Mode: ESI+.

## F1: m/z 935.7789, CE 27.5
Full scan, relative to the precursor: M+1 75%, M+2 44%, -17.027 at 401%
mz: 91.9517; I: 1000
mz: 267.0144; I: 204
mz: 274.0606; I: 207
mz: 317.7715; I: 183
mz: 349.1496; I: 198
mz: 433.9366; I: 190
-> Ion formula probably C59H103N2O6+. This ion alone may not settle the call. Some main peaks are unassigned, so the spectrum may be mixed. It comes off at 1182 s.

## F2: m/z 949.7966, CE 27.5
mz: 67.0546; I: 375; id: C5H7+
mz: 79.0544; I: 241; id: C6H7+
mz: 81.0701; I: 540; id: C6H9+
mz: 83.0859; I: 196; id: C6H11+
mz: 91.0546; I: 343; id: C7H7+
mz: 91.9533; I: 370
mz: 93.0701; I: 322; id: C7H9+
mz: 95.0857; I: 448; id: C7H11+
mz: 105.0706; I: 182; id: C8H9+
mz: 107.0863; I: 185; id: C8H11+
mz: 109.1014; I: 255; id: C8H13+
mz: 119.0860; I: 289; id: C9H11+
mz: 121.1013; I: 268; id: C9H13+
mz: 123.1175; I: 187; id: C9H15+
mz: 133.1018; I: 304; id: C10H13+
mz: 313.2744; I: 285; id: C19H37O3+
mz: 351.2292; I: 263; id: C19H31N2O4+
mz: 599.5059; I: 214; id: C39H67O4+
mz: 621.4863; I: 1000
mz: 623.5091; I: 246; id: C41H67O4+
mz: 645.4873; I: 906; id: C38H65N2O6+
mz: 693.4865; I: 687
-> Ion formula probably C60H105N2O6+. This ion alone may not settle the call. Confidence 0.88. The spectrum may be mixed. It comes off at 1187 s.

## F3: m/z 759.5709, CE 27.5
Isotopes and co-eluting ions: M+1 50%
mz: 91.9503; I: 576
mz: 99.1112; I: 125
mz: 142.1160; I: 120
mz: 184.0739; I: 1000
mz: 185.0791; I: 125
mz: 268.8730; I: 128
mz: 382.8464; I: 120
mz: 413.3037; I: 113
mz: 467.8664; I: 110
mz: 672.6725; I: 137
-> Ion formula C42H81NO8P+; adduct and structure open. What was isolated is the M+1 isotope of that ion. It comes off at 1176 s.

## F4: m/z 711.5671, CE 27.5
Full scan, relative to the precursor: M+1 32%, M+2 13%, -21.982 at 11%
mz: 91.9486; I: 151
mz: 91.9548; I: 115
mz: 162.9263; I: 53
mz: 271.7773; I: 58
mz: 343.2253; I: 1000; id: C20H32NaO3+
mz: 464.4709; I: 65
mz: 711.5728; I: 383; id: C47H76NaO3+ precursor
-> Probably CE 20:4;O, C47H76O3, as [M+Na]+. Confidence 0.79. It comes off at 1178 s.

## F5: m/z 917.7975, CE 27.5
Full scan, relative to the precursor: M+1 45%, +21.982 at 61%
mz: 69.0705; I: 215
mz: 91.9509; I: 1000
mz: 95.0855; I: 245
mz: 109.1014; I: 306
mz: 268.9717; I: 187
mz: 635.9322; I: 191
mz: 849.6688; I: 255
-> Low-mass fragments fit 109.1014 C8H13+, 95.0855 C7H11+, 69.0705 C5H9+. Formula: undetermined. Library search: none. It comes off at 1178 s.

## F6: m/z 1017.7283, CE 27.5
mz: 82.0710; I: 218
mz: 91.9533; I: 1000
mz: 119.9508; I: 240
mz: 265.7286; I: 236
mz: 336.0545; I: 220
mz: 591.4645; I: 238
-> Ion formula probably C65H102KO6+. This ion alone may not settle the call. Some main peaks are unassigned, so the spectrum may be mixed. It comes off at 1183 s.

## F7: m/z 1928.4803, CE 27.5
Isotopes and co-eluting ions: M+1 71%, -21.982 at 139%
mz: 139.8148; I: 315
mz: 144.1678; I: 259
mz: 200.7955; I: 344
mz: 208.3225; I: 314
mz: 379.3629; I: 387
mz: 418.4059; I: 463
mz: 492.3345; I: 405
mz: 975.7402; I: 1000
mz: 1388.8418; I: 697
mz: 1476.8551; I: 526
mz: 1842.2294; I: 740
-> Ion formula probably C126H200NaO12+. This ion alone may not settle the call. Some main peaks are unassigned, so the spectrum may be mixed. It comes off at 1178 s.

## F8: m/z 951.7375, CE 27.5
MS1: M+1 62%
mz: 67.0546; I: 46; id: C5H7+
mz: 81.0701; I: 67; id: C6H9+
mz: 83.0860; I: 34; id: C6H11+
mz: 91.9536; I: 41
mz: 93.0701; I: 44; id: C7H9+
mz: 95.0859; I: 75; id: C7H11+
mz: 105.0705; I: 30; id: C8H9+
mz: 107.0861; I: 33; id: C8H11+
mz: 109.1019; I: 39; id: C8H13+
mz: 119.0866; I: 27; id: C9H11+
mz: 121.1020; I: 29; id: C9H13+
mz: 123.1173; I: 28; id: C9H15+
mz: 135.1177; I: 27; id: C10H15+
mz: 337.2770; I: 34; id: C21H37O3+
mz: 595.4716; I: 32
mz: 623.5007; I: 47; id: C39H68NaO4+
mz: 625.5212; I: 68
mz: 645.4886; I: 106
mz: 647.5019; I: 154
mz: 649.5200; I: 32
mz: 671.5027; I: 135
mz: 951.7431; I: 1000; id: C61H100NaO6+ precursor
-> Ion formula probably C61H100NaO6+. It comes off at 1187 s.

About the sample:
Species: Mus musculus
Instrument: Thermo Q Exactive Orbitrap
Treatment: dimethyl fumarate
Medium: control diet
Material: blood plasma
This injection: sample source: Plasma
Data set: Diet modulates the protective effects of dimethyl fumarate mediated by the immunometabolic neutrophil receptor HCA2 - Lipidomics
